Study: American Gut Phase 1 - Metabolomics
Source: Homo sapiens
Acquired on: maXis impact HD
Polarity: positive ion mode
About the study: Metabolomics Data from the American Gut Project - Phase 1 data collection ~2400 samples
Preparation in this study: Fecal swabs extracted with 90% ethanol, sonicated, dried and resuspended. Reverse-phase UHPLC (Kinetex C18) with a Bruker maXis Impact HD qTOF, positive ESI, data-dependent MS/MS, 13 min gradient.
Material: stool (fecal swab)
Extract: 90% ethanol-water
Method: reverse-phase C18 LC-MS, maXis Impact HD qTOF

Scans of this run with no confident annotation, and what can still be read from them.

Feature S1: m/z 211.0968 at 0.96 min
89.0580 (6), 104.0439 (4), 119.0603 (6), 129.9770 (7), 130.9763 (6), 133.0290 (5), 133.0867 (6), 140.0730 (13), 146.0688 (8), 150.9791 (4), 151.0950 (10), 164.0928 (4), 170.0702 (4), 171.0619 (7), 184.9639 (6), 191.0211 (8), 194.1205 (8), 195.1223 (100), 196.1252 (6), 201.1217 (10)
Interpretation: Tentative composition C11H15O4+. Another ion of the same compound would help confirm this. Much of the strong signal is not assigned to this ion.

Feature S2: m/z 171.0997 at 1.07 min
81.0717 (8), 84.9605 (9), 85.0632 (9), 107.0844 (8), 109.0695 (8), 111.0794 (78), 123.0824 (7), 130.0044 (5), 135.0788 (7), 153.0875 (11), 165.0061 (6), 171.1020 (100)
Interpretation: Neutral losses: C2H4O2 to 111.0794, CH2O2 + H2O to 107.0844.

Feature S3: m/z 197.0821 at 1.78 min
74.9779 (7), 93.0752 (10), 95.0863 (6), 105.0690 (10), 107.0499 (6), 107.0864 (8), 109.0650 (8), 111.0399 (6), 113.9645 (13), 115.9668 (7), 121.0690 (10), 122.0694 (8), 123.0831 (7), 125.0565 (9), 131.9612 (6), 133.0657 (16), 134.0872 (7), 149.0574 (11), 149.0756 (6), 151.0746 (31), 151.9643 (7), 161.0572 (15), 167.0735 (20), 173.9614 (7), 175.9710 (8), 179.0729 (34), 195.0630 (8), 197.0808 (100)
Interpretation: Tentative composition C10H13O4+. The call may need more than this one scan.
